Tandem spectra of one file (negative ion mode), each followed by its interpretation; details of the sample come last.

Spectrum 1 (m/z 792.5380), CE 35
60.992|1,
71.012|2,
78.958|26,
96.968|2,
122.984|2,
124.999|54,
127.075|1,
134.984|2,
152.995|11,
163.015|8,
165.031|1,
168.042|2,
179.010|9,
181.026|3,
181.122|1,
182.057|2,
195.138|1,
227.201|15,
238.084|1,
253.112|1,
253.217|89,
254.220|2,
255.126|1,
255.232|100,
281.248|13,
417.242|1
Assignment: Tentatively CCCCCCCCCCCCCCCC(=O)OCC(COP(=O)(O)OCCNC(=O)OCCOC)OC(=O)CCCCCCCCCCCCCCC or a related isomer (C41H80NO11P, [M-H]-). Elutes at 111 s.
Possible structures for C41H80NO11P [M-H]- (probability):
  CCCCCCCCCCCCCCCC(=O)OCC(COP(=O)(O)OCCNC(=O)OCCOC)OC(=O)CCCCCCCCCCCCCCC 0.51
  other 0.49
Annotated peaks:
  m/z 227.201 C14H27O2-
  m/z 253.217 C16H29O2-
  m/z 255.232 C16H31O2-
  m/z 281.248 C18H33O2-

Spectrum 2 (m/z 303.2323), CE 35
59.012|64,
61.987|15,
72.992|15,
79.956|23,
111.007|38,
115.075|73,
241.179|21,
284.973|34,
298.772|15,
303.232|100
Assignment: Tentative composition C20H31O2-. Some main peaks are unassigned, so the spectrum may be mixed. Elutes at 111 s.

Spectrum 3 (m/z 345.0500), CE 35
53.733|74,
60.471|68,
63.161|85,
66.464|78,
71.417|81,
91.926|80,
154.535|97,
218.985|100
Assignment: Reads as inorganic or metal-containing ion. A better scan would help confirm this. Elutes at 123 s.

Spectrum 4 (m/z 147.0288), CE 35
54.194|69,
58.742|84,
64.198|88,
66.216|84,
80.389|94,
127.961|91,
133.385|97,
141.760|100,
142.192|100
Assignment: Tentative composition C5H7O5-. A better scan would help confirm this. Some main peaks are unassigned, so the spectrum may be mixed. Elutes at 82 s.

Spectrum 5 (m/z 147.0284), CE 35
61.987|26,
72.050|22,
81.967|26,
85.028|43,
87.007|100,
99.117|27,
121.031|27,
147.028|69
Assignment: Mass differences fit C2H4O2 to 87.007. Formula: undetermined. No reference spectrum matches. Elutes at 120 s.

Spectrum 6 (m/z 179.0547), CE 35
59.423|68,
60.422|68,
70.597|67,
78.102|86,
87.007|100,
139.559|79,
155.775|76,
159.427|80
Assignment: Tentative composition C6H11O6-. This ion alone may not settle the call. Some main peaks are unassigned, so the spectrum may be mixed. Elutes at 81 s.

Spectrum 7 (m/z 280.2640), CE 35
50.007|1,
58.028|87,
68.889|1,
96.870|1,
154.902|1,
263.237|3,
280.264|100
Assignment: Tentative composition C18H34NO-. Elutes at 90 s.

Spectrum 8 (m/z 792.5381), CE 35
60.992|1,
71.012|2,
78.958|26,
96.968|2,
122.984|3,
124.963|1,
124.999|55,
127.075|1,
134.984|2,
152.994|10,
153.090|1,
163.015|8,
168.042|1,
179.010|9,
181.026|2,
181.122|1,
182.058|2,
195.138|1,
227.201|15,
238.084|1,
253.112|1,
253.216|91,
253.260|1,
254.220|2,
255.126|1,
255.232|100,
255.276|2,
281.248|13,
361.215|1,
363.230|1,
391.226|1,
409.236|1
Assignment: Tentatively CCCCCCCCCCCCCCCC(=O)OCC(COP(=O)(O)OCCNC(=O)OCCOC)OC(=O)CCCCCCCCCCCCCCC or a related isomer (C41H80NO11P, [M-H]-). Elutes at 87 s.
Possible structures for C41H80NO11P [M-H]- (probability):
  CCCCCCCCCCCCCCCC(=O)OCC(COP(=O)(O)OCCNC(=O)OCCOC)OC(=O)CCCCCCCCCCCCCCC 0.51
  other 0.49
Annotated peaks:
  m/z 227.201 C14H27O2-
  m/z 253.216 C16H29O2-
  m/z 255.232 C16H31O2-
  m/z 281.248 C18H33O2-

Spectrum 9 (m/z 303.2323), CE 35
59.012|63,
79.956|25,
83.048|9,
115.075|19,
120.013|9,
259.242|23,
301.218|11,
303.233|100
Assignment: The ion is C20H31O2-. Elutes at 87 s.

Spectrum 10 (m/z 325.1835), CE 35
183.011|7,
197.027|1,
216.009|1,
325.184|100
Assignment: The ion is C18H29O3S-. A better scan would help confirm this. Elutes at 88 s.

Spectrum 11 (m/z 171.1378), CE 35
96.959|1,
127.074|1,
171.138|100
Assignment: The ion is C10H19O2-. A better scan would help confirm this. Elutes at 102 s.

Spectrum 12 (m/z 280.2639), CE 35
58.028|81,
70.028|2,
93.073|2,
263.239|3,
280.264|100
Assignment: The ion is C18H34NO-. Elutes at 114 s.

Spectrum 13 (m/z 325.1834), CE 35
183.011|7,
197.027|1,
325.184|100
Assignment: The ion is C18H29O3S-. A better scan would help confirm this. Elutes at 114 s.

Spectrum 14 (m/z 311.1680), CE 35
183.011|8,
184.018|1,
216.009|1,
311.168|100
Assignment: The ion is C17H27O3S-. A better scan would help confirm this. Elutes at 90 s.

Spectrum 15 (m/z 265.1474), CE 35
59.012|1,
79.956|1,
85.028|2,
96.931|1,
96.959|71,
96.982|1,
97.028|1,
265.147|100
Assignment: Tentative composition C12H25O4S-. A better scan would help confirm this. Elutes at 96 s.

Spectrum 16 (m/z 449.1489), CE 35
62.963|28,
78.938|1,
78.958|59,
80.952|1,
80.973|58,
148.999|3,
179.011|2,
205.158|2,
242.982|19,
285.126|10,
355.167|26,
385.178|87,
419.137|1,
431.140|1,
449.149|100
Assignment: Likely formula C19H32O8P2 ([M-H]-, ion C19H31O8P2-). Elutes at 93 s.

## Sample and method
Species: Mus musculus
MS platform: Thermo Q Exactive Orbitrap
Genotype: wild type dam
Material: fetal brain
Treatment: 13C-glucose infusion of dam for 3 hours
Health: normal pregnancy (euglycemic)
Time: embryonic day 15
Run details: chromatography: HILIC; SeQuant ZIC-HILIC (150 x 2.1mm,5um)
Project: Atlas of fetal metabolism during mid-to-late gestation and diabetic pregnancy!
